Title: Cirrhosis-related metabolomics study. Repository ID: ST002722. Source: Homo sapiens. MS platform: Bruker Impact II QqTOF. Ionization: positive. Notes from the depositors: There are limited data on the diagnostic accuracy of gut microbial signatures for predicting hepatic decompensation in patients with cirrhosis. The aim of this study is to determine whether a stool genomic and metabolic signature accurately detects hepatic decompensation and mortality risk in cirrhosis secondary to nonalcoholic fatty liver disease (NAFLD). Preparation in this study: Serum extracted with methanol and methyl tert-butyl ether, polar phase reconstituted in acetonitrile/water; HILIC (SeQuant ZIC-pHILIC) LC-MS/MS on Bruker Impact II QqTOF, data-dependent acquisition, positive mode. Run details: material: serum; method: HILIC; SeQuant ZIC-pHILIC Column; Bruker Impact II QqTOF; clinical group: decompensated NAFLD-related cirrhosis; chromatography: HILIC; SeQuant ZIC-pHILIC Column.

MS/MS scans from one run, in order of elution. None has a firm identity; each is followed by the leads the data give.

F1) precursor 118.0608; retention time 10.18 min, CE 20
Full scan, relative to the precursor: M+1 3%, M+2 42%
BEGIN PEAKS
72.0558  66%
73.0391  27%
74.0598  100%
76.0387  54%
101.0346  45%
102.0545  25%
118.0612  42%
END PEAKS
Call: Mass differences fit NH3 to 101.0346, CH3NO to 73.0391, CH2O2 to 72.0558. Likely formula C3H7N3O2 ([M+H]+, ion C3H8N3O2+). Estimated probability 1.00.

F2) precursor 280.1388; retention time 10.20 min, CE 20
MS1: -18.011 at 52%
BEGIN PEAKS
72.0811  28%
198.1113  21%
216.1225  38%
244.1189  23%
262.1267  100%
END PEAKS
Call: Mass differences fit H2O to 262.1267, 2 H2O to 244.1189, CH2O2 + H2O to 216.1225. Ion formula probably C11H22NO7+. Estimated probability 0.58.
Structure candidates for C11H21NO7 [M+H]+, most likely first: CC(C)C(N)C(=O)OC(C=O)C(O)C(O)C(O)CO: 0.13; CC(C)C(NCC(=O)C(O)C(O)C(O)CO)C(=O)O: 0.07; N-(1-deoxy-fructopyranos-1-yl)-valine betaine, CC(C)C(NCC1(O)OCC(O)C(O)C1O)C(=O)O: 0.05; N-(1-Deoxy-1-fructosyl)valine, CC(C)C(NCC1(O)OC(CO)C(O)C1O)C(=O)O: 0.04; other: 0.71

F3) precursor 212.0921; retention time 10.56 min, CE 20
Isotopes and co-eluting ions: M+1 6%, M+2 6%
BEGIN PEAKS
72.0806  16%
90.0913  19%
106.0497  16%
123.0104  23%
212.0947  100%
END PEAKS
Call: Ion formula probably C7H18NO4S+. Estimated probability 0.66.
Structure candidates for C7H17NO4S [M+H]+, most likely first: C[N+](C)(CCO)CCCS(=O)(=O)[O-]: 0.16; other: 0.84
